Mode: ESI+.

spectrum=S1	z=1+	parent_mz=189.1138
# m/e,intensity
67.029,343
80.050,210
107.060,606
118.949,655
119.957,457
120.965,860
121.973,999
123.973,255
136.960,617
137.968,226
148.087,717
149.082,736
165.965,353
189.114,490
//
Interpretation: Best ion formula, uncertain: C10H13N4+. This spectrum alone may not be enough to confirm it. Much of the strong signal is not assigned to this ion. tR 7.7 min.

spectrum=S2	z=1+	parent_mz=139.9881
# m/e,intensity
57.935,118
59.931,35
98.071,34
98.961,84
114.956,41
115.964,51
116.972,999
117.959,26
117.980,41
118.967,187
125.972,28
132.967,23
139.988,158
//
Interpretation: Reads as inorganic or metal-containing ion. Confidence 0.80. tR 7.7 min.

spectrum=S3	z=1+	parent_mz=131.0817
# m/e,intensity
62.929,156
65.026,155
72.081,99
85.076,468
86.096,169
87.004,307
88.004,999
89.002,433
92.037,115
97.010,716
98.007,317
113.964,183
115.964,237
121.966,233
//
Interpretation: Best ion formula, uncertain: C5H11N2O2+. Much of the strong signal is not assigned to this ion. tR 7.7 min.

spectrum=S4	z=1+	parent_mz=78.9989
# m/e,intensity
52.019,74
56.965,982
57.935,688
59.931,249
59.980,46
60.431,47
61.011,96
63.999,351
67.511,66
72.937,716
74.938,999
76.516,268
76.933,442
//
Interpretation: Reads as inorganic or metal-containing ion. Confidence 0.80. tR 7.8 min.

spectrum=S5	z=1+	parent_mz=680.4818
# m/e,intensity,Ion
57.070,203,C4H9+ from *C(C)(C)C
327.078,127,C18H16O4P+
383.141,313,C22H24O4P+
384.146,75,
439.203,586,C26H32O4P+
440.207,223,
495.267,999,C30H40O4P+ (C12H27N lost)
496.270,454,
551.329,524,C34H48O4P+ (C8H19N lost)
552.333,225,
607.391,475,C38H56O4P+ (C4H11N lost)
608.393,218,
663.454,233,C42H64O4P+ (NH3 lost)
664.456,126,
//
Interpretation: [M+NH4]+ of C42H63O4P, probably Tris(2,4-di-tert-butylphenyl)phosphate, CC(C)(C)c1ccc(OP(=O)(Oc2ccc(C(C)(C)C)cc2C(C)(C)C)Oc2ccc(C(C)(C)C)cc2C(C)(C)C)c(C(C)(C)C)c1. Class: Organic phosphoric acids and derivatives. Confidence 0.86. tR 7.7 min.
Structure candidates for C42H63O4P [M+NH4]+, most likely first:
  Tris(2,4-di-tert-butylphenyl)phosphate, CC(C)(C)c1ccc(OP(=O)(Oc2ccc(C(C)(C)C)cc2C(C)(C)C)Oc2ccc(C(C)(C)C)cc2C(C)(C)C)c(C(C)(C)C)c1, p=0.86
  something else, p=0.14

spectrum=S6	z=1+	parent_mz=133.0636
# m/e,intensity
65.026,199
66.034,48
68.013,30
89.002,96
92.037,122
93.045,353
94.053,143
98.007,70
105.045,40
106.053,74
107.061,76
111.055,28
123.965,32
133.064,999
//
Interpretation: Mass differences fit HCN to 106.053. By mass alone: 105.045 C6H5N2+, 93.045 C5H5N2+, 66.034 C4H4N+. No formula scored well. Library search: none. tR 7.7 min.

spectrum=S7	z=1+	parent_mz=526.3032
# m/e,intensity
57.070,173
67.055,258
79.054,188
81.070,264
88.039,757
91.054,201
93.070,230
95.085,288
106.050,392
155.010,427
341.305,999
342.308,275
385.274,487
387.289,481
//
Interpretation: By mass alone: 106.050 C3H8NO3+, 95.085 C7H11+, 93.070 C7H9+, 91.054 C7H7+, 88.039 C3H6NO2+, 81.070 C6H9+, 79.054 C6H7+, 67.055 C5H7+, 57.070 C4H9+. No formula scored well. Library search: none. tR 7.8 min.

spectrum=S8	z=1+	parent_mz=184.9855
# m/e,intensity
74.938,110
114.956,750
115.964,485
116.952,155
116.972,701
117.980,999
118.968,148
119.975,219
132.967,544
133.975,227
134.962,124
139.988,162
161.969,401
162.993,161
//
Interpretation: Reads as inorganic or metal-containing ion. Confidence 0.80. tR 7.7 min.

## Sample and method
Organism: Mus musculus
MS platform: Q-Exactive
Study design: Lung tissue from male LDLR knockout mice on a high-fat diet was extracted for small molecules. Mice were exposed to intermittent hypoxia/hypercapnia (IHH) in a chamber or kept in air on the counter, for 4, 6 or 8 weeks.
Preparation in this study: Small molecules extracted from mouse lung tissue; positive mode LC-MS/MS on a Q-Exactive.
Setting: On counter
Method: positive mode LC-MS/MS, Q-Exactive
Treatment: air control
Latitude and longitude as deposited: 32.84 N, 117.26 W
Time: 8 weeks
Medium: high-fat diet
Material: lung tissue
Genotype: LDLR knockout
Project: Mouse Lung Tissue Extract
